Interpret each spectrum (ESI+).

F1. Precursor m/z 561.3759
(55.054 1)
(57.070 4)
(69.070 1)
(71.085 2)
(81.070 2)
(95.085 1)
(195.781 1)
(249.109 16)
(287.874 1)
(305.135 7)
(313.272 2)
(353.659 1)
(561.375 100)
Ion formula probably C31H54NaO7+. Estimated probability 0.69. Collision energy 27.5.
Peak assignments: 55.054 C4H7+; 57.070 C4H9+; 69.070 C5H9+; 71.085 C5H11+; 81.070 C6H9+; 95.085 C7H11+; 249.109 C12H18NaO4+; 305.135 C15H22NaO5+; 313.272 C19H37O3+; 561.375 C31H54NaO7+ (precursor)

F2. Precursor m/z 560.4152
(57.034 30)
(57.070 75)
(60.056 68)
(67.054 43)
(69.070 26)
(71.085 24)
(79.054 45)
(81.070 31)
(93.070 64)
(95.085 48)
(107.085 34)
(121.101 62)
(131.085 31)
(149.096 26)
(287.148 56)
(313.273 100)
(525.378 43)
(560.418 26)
Ion formula probably C30H58NO8+. Estimated probability 0.53. Collision energy 27.5.
Peak assignments: 57.034 C3H5O+; 57.070 C4H9+; 67.054 C5H7+; 69.070 C5H9+; 71.085 C5H11+; 79.054 C6H7+; 81.070 C6H9+; 93.070 C7H9+; 95.085 C7H11+; 107.085 C8H11+; 121.101 C9H13+; 131.085 C10H11+; 149.096 C10H13O+; 287.148 C14H23O6+; 313.273 C19H37O3+; 525.378 C30H53O7+ (H2O + NH3 lost); 560.418 C30H58NO8+ (precursor)

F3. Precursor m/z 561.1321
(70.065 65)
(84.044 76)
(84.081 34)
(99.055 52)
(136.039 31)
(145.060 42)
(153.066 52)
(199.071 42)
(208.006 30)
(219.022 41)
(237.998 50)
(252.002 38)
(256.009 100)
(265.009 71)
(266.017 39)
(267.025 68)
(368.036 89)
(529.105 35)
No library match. No confident formula. Losses from the precursor: CH4O to 529.105. Low-mass fragments fit 153.066 C7H9N2O2+, 145.060 C5H9N2O3+, 99.055 C4H7N2O+, 84.081 C5H10N+, 84.044 C4H6NO+, 70.065 C4H8N+. Often a marker: 84.081 (lysine or pipecolate immonium), 84.044 (glutamate or glutamine fragment), 70.065 (proline immonium); isomers are possible. Collision energy 27.5.

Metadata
Species named by the depositors: Triticum aestivum
Instrument: Q Exactive
Study: Reference metabolome of Triticum aestivum, several tissues, redundant spectra removed
